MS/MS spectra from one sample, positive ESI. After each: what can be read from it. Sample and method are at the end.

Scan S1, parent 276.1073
70.0654 74 C4H8N+
84.0445 12 C4H6NO+
84.0809 23 C5H10N+
86.0966 14 C5H12N+
98.0600 11 C5H8NO+
112.0757 100 C6H10NO+
116.0707 10 C5H10NO2+
126.0549 27 C6H8NO2+
130.0864 10 C6H12NO2+
138.0549 85 C7H8NO2+
144.0655 21 C6H10NO3+
168.0655 20 C8H10NO3+
176.0819 48
197.0919 15
230.1387 13
232.0716 31
249.0981 14 C10H17O7+ (HCN lost)
258.1342 12
The ion is C11H18NO7+. It comes off at 0.4 min.
Chance of each structure: 33% N-Acetylmuramic Acid, CC(=O)NC1C(O)OC(CO)C(O)C1OC(C)C(=O)O as [M+H-H2O]+ | 26% CC(O)=NC1C2OCC(O2)C(O)C1OC(C)C(=O)O as [M+H]+ | 21% C=CC(=O)N(C(C)=O)C1C(O)OC(CO)C(O)C1O as [M+H]+ | 20% something else

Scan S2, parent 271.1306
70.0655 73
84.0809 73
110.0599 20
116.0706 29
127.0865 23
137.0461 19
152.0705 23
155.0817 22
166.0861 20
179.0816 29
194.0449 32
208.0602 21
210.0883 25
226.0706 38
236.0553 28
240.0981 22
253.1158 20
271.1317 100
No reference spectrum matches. No confident formula. Small ions: 116.0706 C5H10NO2+, 84.0809 C5H10N+, 70.0655 C4H8N+. Possible markers: 84.0809 (lysine or pipecolate immonium), 70.0655 (proline immonium). It comes off at 0.4 min.

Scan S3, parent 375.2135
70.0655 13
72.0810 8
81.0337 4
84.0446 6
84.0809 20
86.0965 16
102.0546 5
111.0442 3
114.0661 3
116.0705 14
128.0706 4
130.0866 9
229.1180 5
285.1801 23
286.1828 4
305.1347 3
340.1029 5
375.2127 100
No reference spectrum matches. No confident formula. Small ions: 130.0866 C6H12NO2+, 116.0705 C5H10NO2+, 102.0546 C4H8NO2+, 86.0965 C5H12N+, 84.0809 C5H10N+, 84.0446 C4H6NO+, 72.0810 C4H10N+, 70.0655 C4H8N+. Possible markers: 86.0965 (leucine or isoleucine immonium), 84.0809 (lysine or pipecolate immonium), 84.0446 (glutamate or glutamine fragment). It comes off at 0.4 min.

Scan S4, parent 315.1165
70.0654 86 C4H8N+
72.0810 19 C4H10N+
84.0809 100 C5H10N+
86.0965 24 C5H12N+
114.0913 17 C6H12NO+
116.0706 76 C5H10NO2+
122.0711 21
128.0706 27 C6H10NO2+
130.0861 32 C6H12NO2+
142.0864 20 C7H12NO2+
168.0652 19 C8H10NO3+
198.0757 21 C9H12NO4+
210.0759 29 C10H12NO4+
212.0908 24 C10H14NO4+
238.0708 50 C11H12NO5+ (H8NNaO2 lost)
255.0981 35 C11H15N2O5+ (H5NaO2 lost)
280.0810 53
315.1160 27 C11H20N2NaO7+ precursor
Ion formula probably C11H20N2NaO7+. Another ion of the same compound would help confirm this. It comes off at 0.4 min.

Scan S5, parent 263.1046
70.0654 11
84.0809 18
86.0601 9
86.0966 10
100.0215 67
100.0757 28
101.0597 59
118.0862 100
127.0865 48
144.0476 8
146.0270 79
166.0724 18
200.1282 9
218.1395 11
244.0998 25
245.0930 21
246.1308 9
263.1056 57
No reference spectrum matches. Formula candidates: C10H19N2O4S+ (76% of fragment height). If right, neutral C10H18N2O4S, [M+H]+. Assuming C10H19N2O4S+: fragment formulas: 200.1282 C10H18NO3+, 146.0270 C5H8NO2S+, 144.0476 C6H10NOS+, 127.0865 C6H11N2O+, 118.0862 C5H12NO2+, 101.0597 C5H9O2+, 100.0757 C5H10NO+, 100.0215 C4H6NS+, 86.0966 C5H12N+, 86.0601 C4H8NO+, 84.0809 C5H10N+, 70.0654 C4H8N+. It comes off at 0.4 min.

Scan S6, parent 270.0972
70.0654 63 C4H8N+
84.0809 68 C5H10N+
110.0714 20
116.0706 25 C5H10NO2+
127.0390 19 C6H7O3+
127.0864 25
136.0756 26 C8H10NO+
137.0458 100
152.0707 28 C8H10NO2+
166.0862 30 C9H12NO2+
179.0818 31
182.0809 20 C9H12NO3+ (C3H4O3 lost)
194.0447 29 C9H8NO4+ (C3H8O2 lost)
211.1066 19
236.0553 22 C11H10NO5+ (CH6O lost)
253.1164 20
253.1531 19
270.0970 51 C12H16NO6+ precursor
Ion formula probably C12H16NO6+. It comes off at 0.5 min.
Chance of each structure for C12H15NO6 [M+H]+: 17% O=C(O)C1CCN(Cc2oc(CO)cc(=O)c2O)C1 | 6% O=C(O)C1CCCN1Cc1oc(CO)cc(=O)c1O | 5% methyl 2-[4-amino-2-(2-methoxy-2-oxoethoxy)phenoxy]acetate, COC(=O)COc1ccc(N)cc1OCC(=O)OC | 72% something else

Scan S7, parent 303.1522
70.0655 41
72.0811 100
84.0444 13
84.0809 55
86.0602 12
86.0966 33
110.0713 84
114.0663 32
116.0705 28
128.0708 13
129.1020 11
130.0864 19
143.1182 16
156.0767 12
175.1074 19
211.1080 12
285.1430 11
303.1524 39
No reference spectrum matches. No confident formula. Precursor loses H2O to 285.1430. Small ions: 143.1182 C7H15N2O+, 116.0705 C5H10NO2+, 86.0966 C5H12N+, 86.0602 C4H8NO+, 84.0809 C5H10N+, 84.0444 C4H6NO+, 72.0811 C4H10N+, 70.0655 C4H8N+. Possible markers: 86.0966 (leucine or isoleucine immonium), 84.0809 (lysine or pipecolate immonium), 70.0655 (proline immonium). It comes off at 0.5 min.

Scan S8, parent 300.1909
70.0654 14 C4H8N+
84.0809 27 C5H10N+
86.0965 5 C5H12N+
114.0662 36 C4H8N3O+
116.0706 7
130.0862 7 C6H12NO2+
136.0618 16
157.0970 6 C7H13N2O2+
194.0803 6
221.0919 6
222.0757 11
237.1595 8 C13H21N2O2+ (CH5NO2 lost)
254.1504 6 C12H20N3O3+ (C2H6O lost)
255.1700 53 C13H23N2O3+ (CH3NO lost)
256.1743 8
264.0860 11
283.1326 5
300.1909 100 C14H26N3O4+ precursor
Ion formula probably C14H26N3O4+. A better scan would help confirm this. It comes off at 0.5 min.

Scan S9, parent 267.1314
55.0548 9 C4H7+
70.0654 14 C4H8N+
72.0810 12 C4H10N+
84.0809 23 C5H10N+
87.0442 23 C4H7O2+
101.0597 16 C5H9O2+
120.0805 8 C8H10N+
122.0708 9
130.0861 7 C6H12NO2+
136.0617 44
150.0549 19 C8H8NO2+
151.0867 8 C8H11N2O+
152.0567 75
163.0864 9 C9H11N2O+
167.0813 14 C8H11N2O2+
181.0973 12 C9H13N2O2+ (C2H7NaO2 lost)
249.1218 12 C11H18N2NaO3+ (H2O lost)
267.1331 100 C11H20N2NaO4+ precursor
Likely formula C11H20N2O4 ([M+Na]+, ion C11H20N2NaO4+). Class: Carboxylic acids and derivatives. Another ion of the same compound would help confirm this. It comes off at 0.5 min.

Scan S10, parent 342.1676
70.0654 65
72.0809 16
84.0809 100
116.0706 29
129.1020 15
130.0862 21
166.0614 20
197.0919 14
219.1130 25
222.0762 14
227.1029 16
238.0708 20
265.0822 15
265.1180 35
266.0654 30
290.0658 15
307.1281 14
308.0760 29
Likely metal adduct ion. It comes off at 0.5 min.

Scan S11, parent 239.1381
58.0656 55 C3H8N+
70.0655 4
72.0811 10 C4H10N+
84.0809 10 C5H10N+
87.0442 4
101.0598 4 C5H9O2+
102.0913 100 C5H12NO+
103.0946 6
136.0758 6 C8H10NO+
139.0864 4
140.0343 7 C6H6NO3+ (C6H13N lost)
150.0550 14 C8H8NO2+ (C4H11NO lost)
176.0704 5 C10H10NO2+ (C2H9NO lost)
192.0870 4
194.0811 10 C10H12NO3+ (C2H7N lost)
222.0752 5
224.0903 4
239.1377 36 C12H19N2O3+ precursor
The ion is C12H19N2O3+. A better scan would help confirm this. It comes off at 0.5 min.

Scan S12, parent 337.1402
70.0654 20 C4H8N+
72.0811 13 C4H10N+
81.0336 100 C5H5O+
82.0369 6
84.0443 7 C4H6NO+
84.0809 35 C5H10N+
86.0964 7 C5H12N+
87.0441 7 C4H7O2+
110.0716 6
114.0661 5
116.0705 8 C5H10NO2+
128.0703 6 C6H10NO2+
129.1020 5 C6H13N2O+
130.0861 12 C6H12NO2+
138.0549 10 C7H8NO2+
319.1283 52 C16H19N2O5+ (H2O lost)
320.1220 10
337.1396 71 C16H21N2O6+ precursor
Ion formula probably C16H21N2O6+. It comes off at 0.5 min.

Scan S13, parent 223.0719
55.0547 15 C4H7+
58.0656 5
80.0496 11 C5H6N+
83.0492 7 C5H7O+
84.0809 7
87.0441 7 C4H7O2+
101.0597 28
108.0443 100 C6H6NO+
109.0477 7
123.0916 34 C7H11N2+ (C3O4 lost)
150.0913 6
160.0393 9 C9H6NO2+ (CH5NO2 lost)
162.0549 38 C9H8NO2+ (CH3NO2 lost)
165.0545 8 C9H9O3+ (CH2N2O lost)
178.0498 43 C9H8NO3+ (CH3NO lost)
195.0763 6 C9H11N2O3+ (CO lost)
205.0970 8
206.0447 48 C10H8NO4+ (NH3 lost)
The ion is C10H11N2O4+. A better scan would help confirm this. It comes off at 0.5 min.

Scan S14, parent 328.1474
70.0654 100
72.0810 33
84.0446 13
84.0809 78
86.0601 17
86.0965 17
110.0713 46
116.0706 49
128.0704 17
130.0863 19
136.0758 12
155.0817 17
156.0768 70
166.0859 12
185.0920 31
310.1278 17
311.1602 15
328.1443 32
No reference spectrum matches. No confident formula. Small ions: 116.0706 C5H10NO2+, 86.0965 C5H12N+, 86.0601 C4H8NO+, 84.0809 C5H10N+, 84.0446 C4H6NO+, 72.0810 C4H10N+, 70.0654 C4H8N+. Possible markers: 86.0965 (leucine or isoleucine immonium), 84.0809 (lysine or pipecolate immonium), 70.0654 (proline immonium). It comes off at 0.5 min.

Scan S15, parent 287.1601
70.0655 90 C4H8N+
72.0810 56 C4H10N+
84.0809 84 C5H10N+
86.0966 32 C5H12N+
100.0756 18 C5H10NO+
112.0757 19 C6H10NO+
114.0663 54
116.0706 100 C5H10NO2+
128.0708 29 C6H10NO2+
129.1023 22 C6H13N2O+
130.0862 43 C6H12NO2+
142.0863 50 C7H12NO2+
147.1125 21 C6H15N2O2+
171.1493 26 C9H19N2O+
173.0919 19 C7H13N2O3+
197.0554 36
269.1500 21 C13H21N2O4+ (H2O lost)
287.1592 79 C13H23N2O5+ precursor
Likely formula C13H22N2O5 ([M+H]+, ion C13H23N2O5+). Class: Carboxylic acids and derivatives. It comes off at 0.5 min.

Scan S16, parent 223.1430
55.0547 17 C4H7+
58.0656 8 C3H8N+
80.0497 12 C5H6N+
83.0493 8 C5H7O+
84.0809 11 C5H10N+
87.0441 12 C4H7O2+
101.0597 38 C5H9O2+
108.0444 99 C6H6NO+
109.0478 7
123.0916 41 C7H11N2+
150.0913 19 C9H12NO+ (C3H7NO lost)
160.0392 9
162.0550 100
165.0545 10
178.0499 44
205.0970 19
206.0448 48
223.1430 56 C12H19N2O2+ precursor
Ion formula probably C12H19N2O2+. A better scan would help confirm this. It comes off at 0.5 min.

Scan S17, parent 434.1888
70.0654 12 C4H8N+
72.0811 18 C4H10N+
84.0809 10 C5H10N+
86.0965 4 C5H12N+
112.0391 4 C5H6NO2+
116.0704 4 C5H10NO2+
127.0865 13 C6H11N2O+
159.0592 4 C6H11N2OS+
169.0972 36 C8H13N2O2+
201.0691 22
235.0570 3
240.1709 4 C12H22N3O2+
257.1984 4
306.1288 5
323.1573 12 C12H27N4O2S2+
392.1786 4 C15H30N5O3S2+ (C2H2O lost)
416.1811 7 C17H30N5O3S2+ (H2O lost)
434.1892 100 C17H32N5O4S2+ precursor
Likely formula C17H31N5O4S2 ([M+H]+, ion C17H32N5O4S2+). Class: Carboxylic acids and derivatives. It comes off at 0.5 min.

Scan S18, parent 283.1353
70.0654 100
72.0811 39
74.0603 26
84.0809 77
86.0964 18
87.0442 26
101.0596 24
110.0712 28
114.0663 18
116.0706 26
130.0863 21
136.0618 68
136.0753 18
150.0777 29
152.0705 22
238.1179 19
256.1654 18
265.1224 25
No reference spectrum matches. No confident formula. Small ions: 87.0442 C4H7O2+, 74.0603 C3H8NO+, 72.0811 C4H10N+, 70.0654 C4H8N+. Possible markers: 70.0654 (proline immonium). It comes off at 0.5 min.

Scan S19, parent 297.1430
70.0654 40 C4H8N+
72.0810 14 C4H10N+
84.0809 56 C5H10N+
86.0965 12 C5H12N+
87.0442 14 C4H7O2+
101.0598 20 C5H9O2+
110.0714 12
116.0706 16 C5H10NO2+
130.0862 18 C6H12NO2+
136.0755 13 C8H10NO+
152.0567 34
152.0702 15 C8H10NO2+
166.0609 16
181.0971 13 C9H13N2O2+
197.0913 12 C9H13N2O3+
226.0677 14
280.1191 13 C14H18NO5+ (NH3 lost)
297.1445 100 C14H21N2O5+ precursor
Likely formula C14H20N2O5 ([M+H]+, ion C14H21N2O5+). A better scan would help confirm this. It comes off at 0.5 min.
Chance of each structure for C14H20N2O5 [M+H]+: 36% NCCCC(NC(Cc1ccc(O)cc1)C(=O)O)C(=O)O | 64% something else

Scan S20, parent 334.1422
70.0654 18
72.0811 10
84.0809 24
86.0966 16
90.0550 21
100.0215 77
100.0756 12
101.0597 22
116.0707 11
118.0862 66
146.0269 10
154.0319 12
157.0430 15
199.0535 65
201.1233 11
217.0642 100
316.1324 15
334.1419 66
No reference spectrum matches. Formula candidates: C13H24N3O5S+ (97% of fragment height). Precursor loses H2O to 316.1324. Small ions: 118.0862 C5H12NO2+, 116.0707 C5H10NO2+, 90.0550 C3H8NO2+, 86.0966 C5H12N+, 84.0809 C5H10N+, 72.0811 C4H10N+, 70.0654 C4H8N+. Possible markers: 86.0966 (leucine or isoleucine immonium), 84.0809 (lysine or pipecolate immonium), 70.0654 (proline immonium). It comes off at 0.5 min.

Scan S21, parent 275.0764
70.0654 16 C4H8N+
84.0809 38 C5H10N+
86.0965 20
98.0600 12 C5H8NO+
112.0755 13 C6H10NO+
126.0548 18 C6H8NO2+
126.0913 35 C7H12NO+
130.0862 20
138.0549 100 C7H8NO2+
144.0656 21 C6H10NO3+
144.1019 19
163.0390 22
168.0655 21 C8H10NO3+
173.1285 40
181.0494 16
211.0598 19 C9H8N4NaO+ (CH2O2 + H2O lost)
229.0705 18 C9H10N4NaO2+ (CH2O2 lost)
230.1385 12
Ion formula probably C10H12N4NaO4+. A better scan would help confirm this. It comes off at 0.5 min.
Chance of each structure for C10H12N4O4 [M+Na]+: 18% Deoxyinosine, O=c1[nH]cnc2c1ncn2C1CC(O)C(CO)O1 | 82% something else

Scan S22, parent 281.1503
55.0548 14 C4H7+
70.0655 26 C4H8N+
72.0811 16 C4H10N+
81.0336 10 C5H5O+
84.0809 72 C5H10N+
86.0965 12 C5H12N+
87.0442 23 C4H7O2+
101.0597 24 C5H9O2+
114.0662 17
116.0708 10 C5H10NO2+
120.0807 26 C8H10N+
150.0775 10
163.0865 11 C9H11N2O+
168.1132 31
176.0706 18 C10H10NO2+
181.0972 12 C9H13N2O2+
195.1127 21 C10H15N2O2+ (C4H6O2 lost)
281.1496 100 C14H21N2O4+ precursor
Ion formula probably C14H21N2O4+. A better scan would help confirm this. It comes off at 0.5 min.
Chance of each structure: 30% C[N+](C)(C)CC(=O)NC(Cc1ccc(O)cc1)C(=O)O as [M]+ | 8% Val-Tyr, CC(C)C(N)C(=O)NC(Cc1ccc(O)cc1)C(=O)O as [M+H]+ | 62% something else

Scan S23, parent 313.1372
70.0654 44 C4H8N+
72.0811 15 C4H10N+
84.0809 49 C5H10N+
86.0966 12 C5H12N+
87.0441 16 C4H7O2+
101.0598 10 C5H9O2+
110.0712 19
112.0758 10 C6H10NO+
114.0661 9
116.0706 35 C5H10NO2+
130.0863 15 C6H12NO2+
212.0924 12 C10H14NO4+
213.1225 11 C10H17N2O3+
227.1027 71 C10H15N2O4+ (C2H7NaO2 lost)
228.1062 9
268.1649 10
296.1213 13
313.1391 100 C12H22N2NaO6+ precursor
Ion formula probably C12H22N2NaO6+. Another ion of the same compound would help confirm this. It comes off at 0.5 min.

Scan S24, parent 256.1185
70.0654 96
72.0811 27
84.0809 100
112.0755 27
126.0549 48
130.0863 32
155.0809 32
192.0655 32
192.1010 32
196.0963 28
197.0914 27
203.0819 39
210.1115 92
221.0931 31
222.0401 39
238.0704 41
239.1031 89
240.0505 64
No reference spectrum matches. Formula candidates: C12H18NO5+ (52% of fragment height). Small ions: 84.0809 C5H10N+, 72.0811 C4H10N+, 70.0654 C4H8N+. Possible markers: 84.0809 (lysine or pipecolate immonium), 70.0654 (proline immonium). It comes off at 0.5 min.

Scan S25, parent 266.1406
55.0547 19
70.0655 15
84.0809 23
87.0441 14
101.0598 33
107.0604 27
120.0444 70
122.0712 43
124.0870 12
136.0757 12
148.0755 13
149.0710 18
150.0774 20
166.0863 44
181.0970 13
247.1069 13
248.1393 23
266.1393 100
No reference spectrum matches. No confident formula. Small ions: 107.0604 C6H7N2+, 87.0441 C4H7O2+, 84.0809 C5H10N+, 70.0655 C4H8N+, 55.0547 C4H7+. Possible markers: 84.0809 (lysine or pipecolate immonium), 70.0655 (proline immonium). It comes off at 0.6 min.

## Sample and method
Species: Mus musculus
MS platform: Q Exactive
Preparation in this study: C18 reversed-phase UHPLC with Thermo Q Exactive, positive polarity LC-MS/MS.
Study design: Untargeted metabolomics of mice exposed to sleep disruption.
Strain: C57BL/6N
Treatment: sleep disruption (group not specified)
Method: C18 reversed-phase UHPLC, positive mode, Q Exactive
Dataset: ONR MouseStudy
Repository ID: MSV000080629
